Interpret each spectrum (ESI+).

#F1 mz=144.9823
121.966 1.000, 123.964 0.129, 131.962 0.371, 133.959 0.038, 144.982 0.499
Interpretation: Reads as inorganic or metal-containing ion. (p = 0.80). It comes off at 10.8 min.

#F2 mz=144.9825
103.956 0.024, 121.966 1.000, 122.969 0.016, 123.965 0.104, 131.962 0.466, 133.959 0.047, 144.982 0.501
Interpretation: Reads as inorganic or metal-containing ion. (p = 0.80). It comes off at 10.8 min.

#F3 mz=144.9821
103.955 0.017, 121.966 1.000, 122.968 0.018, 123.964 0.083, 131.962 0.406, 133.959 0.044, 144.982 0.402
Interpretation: Reads as inorganic or metal-containing ion. (p = 0.80). It comes off at 10.9 min.

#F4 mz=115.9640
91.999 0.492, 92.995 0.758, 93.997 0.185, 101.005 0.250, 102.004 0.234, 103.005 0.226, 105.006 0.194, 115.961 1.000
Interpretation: Reads as inorganic or metal-containing ion. A better scan would help confirm this. (p = 0.64). It comes off at 10.9 min.

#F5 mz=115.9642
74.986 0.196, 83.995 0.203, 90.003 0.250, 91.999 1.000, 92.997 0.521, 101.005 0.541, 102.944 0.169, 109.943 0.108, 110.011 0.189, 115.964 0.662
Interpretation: Reads as inorganic or metal-containing ion. A better scan would help confirm this. (p = 0.66). It comes off at 10.9 min.

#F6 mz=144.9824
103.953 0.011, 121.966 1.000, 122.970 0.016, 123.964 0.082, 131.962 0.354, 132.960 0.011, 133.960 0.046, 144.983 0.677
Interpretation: Reads as inorganic or metal-containing ion. (p = 0.80). It comes off at 10.9 min.

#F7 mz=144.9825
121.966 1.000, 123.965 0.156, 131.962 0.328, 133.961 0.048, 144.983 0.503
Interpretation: Reads as inorganic or metal-containing ion. (p = 0.80). It comes off at 10.8 min.

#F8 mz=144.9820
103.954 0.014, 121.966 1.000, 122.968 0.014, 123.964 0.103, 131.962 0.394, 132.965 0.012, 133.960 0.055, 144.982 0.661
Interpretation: Reads as inorganic or metal-containing ion. (p = 0.80). It comes off at 10.9 min.

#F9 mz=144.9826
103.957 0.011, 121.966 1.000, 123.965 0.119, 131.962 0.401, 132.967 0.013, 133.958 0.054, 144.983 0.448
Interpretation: Ion formula probably C5H2N2NaS+. A better scan would help confirm this. Some main peaks are unassigned, so the spectrum may be mixed. It comes off at 10.9 min.

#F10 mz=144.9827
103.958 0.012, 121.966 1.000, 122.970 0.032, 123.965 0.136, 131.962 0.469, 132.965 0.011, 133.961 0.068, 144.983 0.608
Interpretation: Ion formula probably C5H2N2NaS+. A better scan would help confirm this. Some main peaks are unassigned, so the spectrum may be mixed. It comes off at 10.9 min.

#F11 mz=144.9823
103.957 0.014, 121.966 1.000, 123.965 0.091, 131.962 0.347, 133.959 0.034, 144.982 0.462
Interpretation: Reads as inorganic or metal-containing ion. (p = 0.80). It comes off at 10.8 min.

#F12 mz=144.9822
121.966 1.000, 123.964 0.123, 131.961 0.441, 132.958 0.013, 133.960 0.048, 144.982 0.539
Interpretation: Reads as inorganic or metal-containing ion. (p = 0.80). It comes off at 10.9 min.

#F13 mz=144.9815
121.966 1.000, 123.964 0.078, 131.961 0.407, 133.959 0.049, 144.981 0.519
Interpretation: Reads as inorganic or metal-containing ion. (p = 0.80). It comes off at 10.9 min.

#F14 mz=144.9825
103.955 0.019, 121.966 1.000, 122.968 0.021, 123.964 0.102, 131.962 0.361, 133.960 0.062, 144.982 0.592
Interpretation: Reads as inorganic or metal-containing ion. (p = 0.80). It comes off at 10.8 min.

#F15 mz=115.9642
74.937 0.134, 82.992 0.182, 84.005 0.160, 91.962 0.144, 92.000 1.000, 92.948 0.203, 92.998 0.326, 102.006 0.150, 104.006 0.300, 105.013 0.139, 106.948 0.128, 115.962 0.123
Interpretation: Reads as inorganic or metal-containing ion. A better scan would help confirm this. (p = 0.71). It comes off at 10.9 min.

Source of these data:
Organism or sample type: Citrus sinensis
Mass spectrometer: maXis 4G
Strain: Valencia orange
Material: leaf
Extract: ethanol
Data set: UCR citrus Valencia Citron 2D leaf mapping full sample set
